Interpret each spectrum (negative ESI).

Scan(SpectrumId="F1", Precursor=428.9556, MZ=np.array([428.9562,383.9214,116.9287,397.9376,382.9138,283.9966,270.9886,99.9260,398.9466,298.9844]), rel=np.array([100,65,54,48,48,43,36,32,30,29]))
Mass differences fit CH2O to 398.9466, C2H6O to 382.9138. CE 27.5.

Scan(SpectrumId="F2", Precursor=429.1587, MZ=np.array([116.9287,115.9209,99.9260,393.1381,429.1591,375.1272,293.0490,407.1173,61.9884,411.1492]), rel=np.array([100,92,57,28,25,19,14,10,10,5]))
Mass differences fit 2 H2O to 393.1381, 3 H2O to 375.1272. CE 27.5.

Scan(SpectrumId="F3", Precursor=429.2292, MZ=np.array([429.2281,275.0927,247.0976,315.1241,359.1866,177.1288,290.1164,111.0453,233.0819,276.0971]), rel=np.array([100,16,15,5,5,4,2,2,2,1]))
Formula candidates: C25H33O6-, score 0.61. Top candidate: [M-H]- of C25H34O6. Under C25H33O6-: peaks explained: 359.1866 C21H27O5-, 315.1241 C18H19O5-, 275.0927 C15H15O5-, 247.0976 C14H15O4-, 233.0819 C13H13O4-, 177.1288 C12H17O-, 111.0453 C6H7O2-. CE 27.5.

Scan(SpectrumId="F4", Precursor=429.3011, MZ=np.array([429.3010,68.9941,385.3124,367.3014,71.0503,357.2809,369.2804,223.2079,383.2954,69.0347]), rel=np.array([100,4,4,3,2,2,1,1,1,1]), assignment=["precursor","","C26H41O2- (CO2 lost)","C26H39O- (CH2O3 lost)","C4H7O-","C24H37O2- (C3H4O2 lost)","C25H37O2- (C2H4O2 lost)","C15H27O-","C26H39O2- (CH2O2 lost)","C4H5O-"])
Composition C27H41O4-; not identified further. Confidence 1.00. CE 27.5.

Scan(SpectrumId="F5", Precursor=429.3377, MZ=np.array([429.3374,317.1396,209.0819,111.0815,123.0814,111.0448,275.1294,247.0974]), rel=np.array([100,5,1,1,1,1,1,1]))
Tentative composition C28H45O3-. CE 27.5.

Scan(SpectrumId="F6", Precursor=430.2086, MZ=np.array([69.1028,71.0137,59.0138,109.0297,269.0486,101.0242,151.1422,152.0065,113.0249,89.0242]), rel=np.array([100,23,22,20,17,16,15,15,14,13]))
Low-mass fragments fit 113.0249 C5H5O3-, 109.0297 C6H5O2-, 101.0242 C4H5O3-, 89.0242 C3H5O3-, 71.0137 C3H3O2-, 59.0138 C2H3O2-. CE 27.5.

Scan(SpectrumId="F7", Precursor=430.2084, MZ=np.array([59.0138,71.0138,123.0451,101.0245,89.0244,387.2027,113.0244,119.0348,125.0243,135.0276]), rel=np.array([100,83,63,61,55,44,33,29,28,28]), assignment=["C2H3O2-","C3H3O2-","C7H7O2-","C4H5O3-","C3H5O3-","C19H31O8- (HNCO lost)","C5H5O3-","C4H7O4-","C6H5O3-",""])
Tentative composition C20H32NO9-. Confidence 0.84. CE 27.5.

Scan(SpectrumId="F8", Precursor=431.0985, MZ=np.array([241.0508,431.0983,298.0484,269.0456,299.0551,255.0300,227.0351,270.0516,242.0545,59.0138]), rel=np.array([100,98,86,57,22,10,10,9,7,5]), assignment=["C14H9O4-","precursor","C16H10O6-•","C15H9O5-","","","C13H7O4-","","","C2H3O2-"])
[M-H]- of C21H20O10; a weak lead is COc1cc(O)c2c(=O)c(OC3OCC(O)C(O)C3O)c(-c3ccc(O)cc3)oc2c1 or something close to it. Likely class: Flavonoids. Confidence 0.52. CE 27.5.

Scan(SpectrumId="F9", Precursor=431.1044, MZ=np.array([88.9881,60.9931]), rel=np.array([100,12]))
Formula candidates: C14H23O15-, score 0.86. Under C14H23O15-: fragments: 88.9881 C2HO4-, 60.9931 CHO3-. CE 27.5.

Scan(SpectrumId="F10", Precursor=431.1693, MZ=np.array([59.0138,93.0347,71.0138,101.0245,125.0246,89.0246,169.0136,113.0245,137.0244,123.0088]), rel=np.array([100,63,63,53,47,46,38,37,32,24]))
Low-mass fragments fit 125.0246 C6H5O3-, 113.0245 C5H5O3-, 101.0245 C4H5O3-, 93.0347 C6H5O-, 89.0246 C3H5O3-, 71.0138 C3H3O2-, 59.0138 C2H3O2-. Commonly read as 113.0245 (hexuronic acid or hexose fragment), 93.0347 (phenolate), 89.0246 (lactate), though other structures fit. CE 27.5.

Scan(SpectrumId="F11", Precursor=431.2290, MZ=np.array([125.0973,187.0977,431.2275,261.1344,97.0660,123.0818]), rel=np.array([100,81,47,22,13,6]), assignment=["C8H13O-","C9H15O4-","precursor","C12H21O6-","C6H9O-","C8H11O-"])
Tentative composition C21H35O9-. CE 27.5.

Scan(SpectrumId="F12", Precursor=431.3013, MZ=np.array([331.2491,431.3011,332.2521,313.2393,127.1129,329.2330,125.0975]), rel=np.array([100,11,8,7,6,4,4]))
Formula candidates: C23H43O7-, score 0.85. Under C23H43O7-: fragment formulas: 331.2491 C18H35O5-, 329.2330 C18H33O5-, 313.2393 C18H33O4-, 127.1129 C8H15O-, 125.0975 C8H13O-. CE 27.5.

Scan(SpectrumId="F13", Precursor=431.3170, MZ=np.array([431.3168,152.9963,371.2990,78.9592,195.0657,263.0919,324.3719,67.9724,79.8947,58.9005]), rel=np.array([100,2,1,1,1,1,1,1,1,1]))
Tentative composition C27H43O4-. CE 27.5.

Scan(SpectrumId="F14", Precursor=432.0609, MZ=np.array([432.0609,96.9602,146.0612,352.1041,125.0245,241.0023,190.0513,188.0717,138.9710,160.0770]), rel=np.array([100,87,37,28,22,19,19,14,13,9]), assignment=["precursor","HO4S-","C9H8NO-","C16H18NO8- (SO3 lost)","C6H5O3-","C6H9O8S-","C10H8NO3-","C11H10NO2-","C2H3O5S-","C10H10NO-"])
Tentative composition C16H18NO11S-. Confidence 0.80. CE 27.5.

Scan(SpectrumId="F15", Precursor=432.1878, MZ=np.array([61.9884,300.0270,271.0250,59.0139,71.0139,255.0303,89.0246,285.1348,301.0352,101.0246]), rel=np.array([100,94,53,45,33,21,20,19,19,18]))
Low-mass fragments fit 101.0246 C4H5O3-, 89.0246 C3H5O3-, 71.0139 C3H3O2-, 59.0139 C2H3O2-. Commonly read as 89.0246 (lactate), though other structures fit. CE 27.5.

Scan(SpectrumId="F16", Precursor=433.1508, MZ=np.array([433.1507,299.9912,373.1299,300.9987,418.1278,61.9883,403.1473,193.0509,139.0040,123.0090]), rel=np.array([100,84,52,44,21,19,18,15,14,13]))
Composition C22H25O9-; not identified further. CE 27.5.

Scan(SpectrumId="F17", Precursor=433.2447, MZ=np.array([59.0138,89.0245,71.0139,433.2487,101.0245,119.0352,113.0246,299.9910,179.0562,85.0295]), rel=np.array([100,33,29,18,14,12,12,9,7,6]), assignment=["C2H3O2-","C3H5O3-","C3H3O2-","precursor","C4H5O3-","C4H7O4-","C5H5O3-","","C6H11O6-","C4H5O2-"])
C21H37O9-; most likely C21H38O9 as [M-H]-. No structure assigned. Confidence 0.86. CE 27.5.

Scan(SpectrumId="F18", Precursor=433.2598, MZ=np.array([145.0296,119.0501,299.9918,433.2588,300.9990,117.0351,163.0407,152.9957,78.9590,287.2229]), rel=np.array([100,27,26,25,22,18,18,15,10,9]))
Formula candidates: C25H37O6-, score 0.77. Top candidate: [M-H]- of C25H38O6. Under C25H37O6-: peaks explained: 287.2229 C16H31O4-, 163.0407 C9H7O3-, 145.0296 C9H5O2-, 119.0501 C8H7O-, 117.0351 C8H5O-. CE 27.5.

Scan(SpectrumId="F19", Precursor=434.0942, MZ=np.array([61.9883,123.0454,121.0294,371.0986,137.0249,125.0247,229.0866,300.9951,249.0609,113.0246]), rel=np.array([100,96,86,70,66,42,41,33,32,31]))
Low-mass fragments fit 125.0247 C6H5O3-, 123.0454 C7H7O2-, 113.0246 C5H5O3-. Commonly read as 113.0246 (hexuronic acid or hexose fragment), though other structures fit. CE 27.5.

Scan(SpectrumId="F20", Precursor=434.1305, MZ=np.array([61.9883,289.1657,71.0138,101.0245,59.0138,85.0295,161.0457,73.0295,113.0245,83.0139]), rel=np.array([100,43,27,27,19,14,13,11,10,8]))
Low-mass fragments fit 161.0457 C6H9O5-, 113.0245 C5H5O3-, 101.0245 C4H5O3-, 85.0295 C4H5O2-, 83.0139 C4H3O2-, 73.0295 C3H5O2-, 71.0138 C3H3O2-, 59.0138 C2H3O2-. CE 27.5.

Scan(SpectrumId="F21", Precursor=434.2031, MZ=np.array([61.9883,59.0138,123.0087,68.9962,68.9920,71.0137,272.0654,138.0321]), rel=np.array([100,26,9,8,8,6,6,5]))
Formula candidates: C19H32NO10-, score 0.88. Under C19H32NO10-: main product ions: 71.0137 C3H3O2-, 59.0138 C2H3O2-. CE 27.5.

Scan(SpectrumId="F22", Precursor=435.1301, MZ=np.array([243.1237,281.0669,123.0453,153.0559,101.0245,59.0138,137.0245,93.0347,183.1027,71.0139]), rel=np.array([100,74,63,58,51,46,46,24,21,20]), assignment=["","C13H13O7-","C7H7O2-","C8H9O3-","C4H5O3-","C2H3O2-","C7H5O3-","C6H5O-","C10H15O3-","C3H3O2-"])
Composition C21H23O10-; not identified further. Likely class: Organooxygen compounds. Confidence 1.00. CE 27.5.

Scan(SpectrumId="F23", Precursor=435.1513, MZ=np.array([61.9883,389.1461,59.0138,71.0137,227.0922,101.0245,89.0247,85.0296,137.0247,113.0245]), rel=np.array([100,76,65,55,43,41,24,22,21,18]), assignment=["","C17H25O10- (CH2O2 lost)","C2H3O2-","C3H3O2-","C11H15O5-","C4H5O3-","C3H5O3-","C4H5O2-","C7H5O3-","C5H5O3-"])
Tentative composition C18H27O12-. Confidence 0.84. CE 27.5.

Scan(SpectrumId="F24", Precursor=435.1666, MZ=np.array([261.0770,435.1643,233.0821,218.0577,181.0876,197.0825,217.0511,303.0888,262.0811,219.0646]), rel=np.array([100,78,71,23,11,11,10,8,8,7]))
Formula candidates: C23H23N4O5-, score 0.16. CE 27.5.

Scan(SpectrumId="F25", Precursor=435.2028, MZ=np.array([181.0872,199.0613,113.0610,113.0974,181.0521,155.0715,85.0295,111.0090,182.0904,197.0819]), rel=np.array([100,43,15,12,10,10,5,5,5,5]), assignment=["C10H13O3-","C9H11O5-","C6H9O2-","C7H13O-","","C8H11O3-","C4H5O2-","C5H3O3-","","C10H13O4-"])
Tentative composition C23H31O8-. Confidence 0.84. CE 27.5.

Scan(SpectrumId="F26", Precursor=435.2604, MZ=np.array([301.9972,59.0138,303.0039,300.9963,71.0139,299.9911,89.0246,435.2618,101.0245,137.0243]), rel=np.array([100,62,49,42,33,29,29,28,24,16]), assignment=["","C2H3O2-","","","C3H3O2-","","C3H5O3-","precursor","C4H5O3-","C7H5O3-"])
C21H39O9-; most likely C21H40O9 as [M-H]-. No structure assigned. Confidence 0.93. CE 27.5.

Scan(SpectrumId="F27", Precursor=437.0517, MZ=np.array([299.0198,271.0250,300.0242,137.0247,199.0402,243.0297,227.0349]), rel=np.array([100,50,8,7,6,6,4]), assignment=["","","","C7H5O3-","C12H7O3-","C13H7O5-","C13H7O4-"])
[M-H]- of C22H14O10; a weak lead is O=C(Oc1c(-c2ccc(O)c(O)c2)oc2cc(O)cc(O)c2c1=O)c1cc(O)ccc1O or something close to it. Likely class: Flavonoids. Confidence 0.50. CE 27.5.

Scan(SpectrumId="F28", Precursor=437.1819, MZ=np.array([179.0352,194.0586,209.0821,151.0403,137.0247,123.0453,180.0386,195.0621]), rel=np.array([100,82,81,16,8,6,5,4]), assignment=["C9H7O4-","C10H10O4-•","C11H13O4-","C8H7O3-","C7H5O3-","C7H7O2-","",""])
C22H29O9-; most likely C22H30O9 as [M-H]-. No structure assigned. Likely class: Dibenzylbutane lignans. Confidence 0.89. CE 27.5.

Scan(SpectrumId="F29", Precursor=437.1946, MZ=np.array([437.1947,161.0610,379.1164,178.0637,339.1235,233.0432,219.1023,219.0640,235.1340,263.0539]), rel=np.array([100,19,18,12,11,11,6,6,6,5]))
No confident match or formula. CE 27.5.

Scan(SpectrumId="F30", Precursor=437.2185, MZ=np.array([437.2191,96.9601,405.1927,273.2226,291.1612,317.2125,247.1707,361.2032,335.1494,393.2290]), rel=np.array([100,55,41,38,32,29,28,17,13,12]), assignment=["precursor","","C22H29O7- (CH4O lost)","C19H29O-","C17H23O4-","C20H29O3-","C16H23O2-","C21H29O5- (C2H4O3 lost)","C18H23O6-","C22H33O6- (CO2 lost)"])
Tentative composition C23H33O8-. Confidence 0.60. CE 27.5.
Structure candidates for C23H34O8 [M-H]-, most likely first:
0.06 Lasiokaurinin, COCC1C(=O)C23C(O)C1CCC2C12COC3(O)C(O)C1C(C)(C)CCC2OC(C)=O
0.06 Adenolin C, COCC1C(=O)C23CC1CC(O)C2C12CCCC(C)(COC(C)=O)C1C(O)C3(O)OC2
0.06 Adenolin E, COCC1C(=O)C23CC1CC(O)C2C12COC3(O)C(O)C1C(C)(C)CCC2OC(C)=O
0.05 COCC1C(=O)C23CC1CCC2C12COC3(O)C(O)C1C(C)(COC(C)=O)CCC2O
0.77 not listed

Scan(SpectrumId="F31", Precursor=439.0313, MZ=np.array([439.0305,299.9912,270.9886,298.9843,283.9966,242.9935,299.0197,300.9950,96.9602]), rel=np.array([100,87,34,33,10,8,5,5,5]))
C21H11O11-; most likely C21H12O11 as [M-H]-. No structure assigned. Likely class: Tannins. Confidence 0.81. CE 27.5.

Scan(SpectrumId="F32", Precursor=439.0858, MZ=np.array([96.9697,78.9591]), rel=np.array([100,47]), assignment=["H2O4P-","O3P-"])
Tentative composition C12H24O15P-. Confidence 0.67. CE 27.5.

Scan(SpectrumId="F33", Precursor=439.1071, MZ=np.array([96.9602,439.1073]), rel=np.array([100,19]), assignment=["HO4S-","precursor"])
C20H23O9S-; most likely C20H24O9S as [M-H]-. No structure assigned. Confidence 0.99. CE 27.5.
Structure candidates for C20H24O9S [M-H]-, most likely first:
0.11 COc1cc(C2Oc3c(OC)cc(CCCO)cc3C2COS(=O)(=O)O)ccc1O (in silico)
0.04 COc1cc(C2c3cc(O)c(OC)cc3CC(CO)C2COS(=O)(=O)O)ccc1O
0.85 not listed

Scan(SpectrumId="F34", Precursor=439.1616, MZ=np.array([195.0664,165.0558,150.0324,180.0429,165.0195,125.0246,149.0244,122.0375,196.0696,137.0248]), rel=np.array([100,68,60,22,22,20,13,9,5,5]), assignment=["C10H11O4-","C9H9O3-","C8H6O3-•","C9H8O4-•","C8H5O4-","C6H5O3-","C8H5O3-","","","C7H5O3-"])
Tentatively COc1cc(C(O)C(CO)Oc2c(OC)cc(C(O)C(O)CO)cc2OC)ccc1O (C21H28O10, [M-H]-). Confidence 0.63. CE 27.5.
Structure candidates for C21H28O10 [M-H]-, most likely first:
0.63 COc1cc(C(O)C(CO)Oc2c(OC)cc(C(O)C(O)CO)cc2OC)ccc1O
0.37 not listed

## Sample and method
Species named by the depositors: Callistemon rigidus
Acquired on: Q Exactive
Title: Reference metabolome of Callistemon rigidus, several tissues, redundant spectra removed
